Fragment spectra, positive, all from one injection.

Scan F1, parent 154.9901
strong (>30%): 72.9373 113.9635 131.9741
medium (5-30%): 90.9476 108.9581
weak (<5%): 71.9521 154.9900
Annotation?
Reads as inorganic or metal-containing ion. Observed at 5.3 min.

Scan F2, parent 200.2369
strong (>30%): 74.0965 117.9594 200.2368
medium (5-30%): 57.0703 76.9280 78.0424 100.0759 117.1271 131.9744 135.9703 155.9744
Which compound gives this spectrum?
Peaks explained: 74.0965 C4H12N+, 57.0703 C4H9+. Ion formula C13H30N+; adduct and structure open. Observed at 5.2 min.

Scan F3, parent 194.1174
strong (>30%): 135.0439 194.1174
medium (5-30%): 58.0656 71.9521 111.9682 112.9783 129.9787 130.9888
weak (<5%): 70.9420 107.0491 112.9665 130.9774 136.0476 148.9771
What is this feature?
Precursor loses C3H9N to 135.0439. Assigned ions: 135.0439 C8H7O2+, 107.0491 C7H7O+, 58.0656 C3H8N+. Likely formula C11H16NO2 ([M]+, ion C11H16NO2+). Observed at 5.2 min.
Candidates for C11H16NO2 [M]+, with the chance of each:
(4-carboxyphenyl)methyl-trimethylazanium, C[N+](C)(C)Cc1ccc(C(=O)O)cc1, p=0.48
(3-carboxyphenyl)methyl-trimethylazanium, C[N+](C)(C)Cc1cccc(C(=O)O)c1, p=0.03
other, p=0.49

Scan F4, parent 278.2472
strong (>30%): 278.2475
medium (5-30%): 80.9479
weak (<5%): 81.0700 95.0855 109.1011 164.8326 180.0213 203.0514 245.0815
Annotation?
Fragment formulas: 109.1011 C8H13+, 95.0855 C7H11+, 81.0700 C6H9+. Best ion formula, uncertain: C18H32NO+. Observed at 5.4 min.

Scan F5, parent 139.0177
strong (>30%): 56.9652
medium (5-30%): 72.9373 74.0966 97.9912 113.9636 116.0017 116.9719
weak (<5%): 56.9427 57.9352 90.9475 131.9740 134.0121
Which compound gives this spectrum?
Reads as inorganic or metal-containing ion. Observed at 5.2 min.

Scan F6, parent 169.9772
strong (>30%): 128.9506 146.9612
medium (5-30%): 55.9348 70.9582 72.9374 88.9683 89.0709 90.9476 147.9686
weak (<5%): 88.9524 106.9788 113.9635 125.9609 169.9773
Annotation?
Reads as inorganic or metal-containing ion. Observed at 5.2 min.

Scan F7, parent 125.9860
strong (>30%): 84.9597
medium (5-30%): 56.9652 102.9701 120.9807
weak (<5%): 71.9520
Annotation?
Likely calcium adduct ion: CaC3H4NO2+. Observed at 5.4 min.

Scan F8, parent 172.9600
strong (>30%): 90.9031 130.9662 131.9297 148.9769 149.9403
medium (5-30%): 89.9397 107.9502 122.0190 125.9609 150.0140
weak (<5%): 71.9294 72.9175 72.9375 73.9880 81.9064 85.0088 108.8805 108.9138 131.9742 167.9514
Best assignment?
Reads as inorganic or metal-containing ion. Observed at 5.4 min.

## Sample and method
MS platform: Q Exactive
Sample: method: C18 positive mode Q Exactive; run type: blank
Data set: ONR Primary - Human-Plasma
Repository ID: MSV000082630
